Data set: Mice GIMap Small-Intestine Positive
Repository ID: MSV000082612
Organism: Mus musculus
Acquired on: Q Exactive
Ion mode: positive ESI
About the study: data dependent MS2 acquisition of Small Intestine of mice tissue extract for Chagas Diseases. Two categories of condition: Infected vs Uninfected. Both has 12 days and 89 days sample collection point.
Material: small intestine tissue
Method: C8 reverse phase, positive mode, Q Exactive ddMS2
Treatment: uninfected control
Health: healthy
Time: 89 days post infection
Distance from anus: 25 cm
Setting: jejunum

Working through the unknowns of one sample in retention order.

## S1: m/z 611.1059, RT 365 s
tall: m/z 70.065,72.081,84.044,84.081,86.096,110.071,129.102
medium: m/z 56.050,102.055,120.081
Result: Low-mass fragments fit 129.102 C6H13N2O+, 120.081 C8H10N+, 110.071 C5H8N3+, 102.055 C4H8NO2+, 86.096 C5H12N+, 84.081 C5H10N+, 84.044 C4H6NO+, 72.081 C4H10N+, 70.065 C4H8N+, 56.050 C3H6N+.

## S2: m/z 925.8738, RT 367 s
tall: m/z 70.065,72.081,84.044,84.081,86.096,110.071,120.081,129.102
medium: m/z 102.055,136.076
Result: Low-mass fragments fit 136.076 C8H10NO+, 129.102 C6H13N2O+, 120.081 C8H10N+, 110.071 C5H8N3+, 102.055 C4H8NO2+, 86.096 C5H12N+, 84.081 C5H10N+, 84.044 C4H6NO+, 72.081 C4H10N+, 70.065 C4H8N+.

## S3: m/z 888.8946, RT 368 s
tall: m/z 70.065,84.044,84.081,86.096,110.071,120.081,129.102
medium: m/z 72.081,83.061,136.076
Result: Low-mass fragments fit 136.076 C8H10NO+, 129.102 C6H13N2O+, 120.081 C8H10N+, 110.071 C5H8N3+, 86.096 C5H12N+, 84.081 C5H10N+, 84.044 C4H6NO+, 83.061 C4H7N2+, 72.081 C4H10N+, 70.065 C4H8N+.
